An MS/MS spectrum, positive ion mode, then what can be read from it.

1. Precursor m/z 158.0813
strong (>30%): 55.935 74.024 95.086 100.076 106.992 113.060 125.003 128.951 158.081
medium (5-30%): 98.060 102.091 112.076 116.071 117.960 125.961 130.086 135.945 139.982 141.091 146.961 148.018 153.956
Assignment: Ion formula C7H12NO3+; adduct and structure open. RT = 27.8 min

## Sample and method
Listed for the study as a whole: Maribacter ulvicola strain DSM 15366, Algoriphagus sp. PR1, Zobellia uliginosa, Labrenzia sp. 011
Extract: SPE with methanol steps (20, 50, 100%)
Medium: marine broth
Data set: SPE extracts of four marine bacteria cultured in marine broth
